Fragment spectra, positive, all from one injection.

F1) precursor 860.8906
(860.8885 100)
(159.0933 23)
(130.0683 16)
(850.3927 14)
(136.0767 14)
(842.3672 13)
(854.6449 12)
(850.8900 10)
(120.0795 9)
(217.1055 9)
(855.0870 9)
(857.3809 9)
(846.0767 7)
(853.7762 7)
Low-mass fragments fit 136.0767 C8H10NO+. Commonly read as 136.0767 (tyrosine immonium), though other structures fit. Formula: undetermined. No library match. RT = 3.3 min

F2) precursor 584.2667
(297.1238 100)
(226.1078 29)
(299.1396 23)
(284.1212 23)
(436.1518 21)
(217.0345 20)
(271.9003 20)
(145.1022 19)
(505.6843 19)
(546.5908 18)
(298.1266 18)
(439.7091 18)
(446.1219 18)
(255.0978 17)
Low-mass fragments fit 145.1022 C11H13+. Formula: undetermined. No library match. RT = 4.7 min

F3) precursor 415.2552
(217.1179 100) <C9H17N2O4+>
(323.0490 19)
(413.2265 18)
(199.1494 15) <C15H19+>
(208.0126 12)
(383.9108 11)
(364.8200 9)
(187.0735 8)
(85.0644 8) <C5H9O+>
(286.1400 8) <C12H20N3O5+>
(316.1646 8) <C17H22N3O3+ loss of C2H13NO3>
(227.9797 7)
(247.1661 7) <C11H23N2O4+>
(287.1017 7)
Best ion formula, uncertain: C19H35N4O6+. Estimated probability 0.52. RT = 0.9 min

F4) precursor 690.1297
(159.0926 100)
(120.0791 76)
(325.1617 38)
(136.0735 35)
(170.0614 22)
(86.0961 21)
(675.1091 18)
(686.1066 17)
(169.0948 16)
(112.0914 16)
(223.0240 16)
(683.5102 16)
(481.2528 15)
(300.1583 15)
Low-mass fragments fit 86.0961 C5H12N+. Commonly read as 86.0961 (leucine or isoleucine immonium), though other structures fit. Formula: undetermined. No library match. RT = 3.4 min

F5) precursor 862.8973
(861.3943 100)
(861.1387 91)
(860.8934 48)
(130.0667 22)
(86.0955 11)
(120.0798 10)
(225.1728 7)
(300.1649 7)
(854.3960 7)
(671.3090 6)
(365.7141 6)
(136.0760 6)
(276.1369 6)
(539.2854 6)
Low-mass fragments fit 136.0760 C8H10NO+, 86.0955 C5H12N+. Formula: undetermined. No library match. RT = 3.4 min

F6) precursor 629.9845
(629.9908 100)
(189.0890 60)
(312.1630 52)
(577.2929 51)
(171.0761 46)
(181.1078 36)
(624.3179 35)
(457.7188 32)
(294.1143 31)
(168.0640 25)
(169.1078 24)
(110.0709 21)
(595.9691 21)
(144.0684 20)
Low-mass fragments fit 171.0761 C7H11N2O3+, 169.1078 C7H13N4O+, 110.0709 C5H8N3+. Commonly read as 110.0709 (histidine immonium), though other structures fit. Formula: undetermined. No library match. RT = 2.2 min

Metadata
Sample origin: Homo sapiens
MS platform: impact
This injection: method: C18 reverse phase, ESI positive, Maxis Impact HD; clinical group: healthy; material: feces; extract: ethanol-water (9:1); time: day 6
Study: Malawi Legume Study
Keywords: Stool, metabolomics
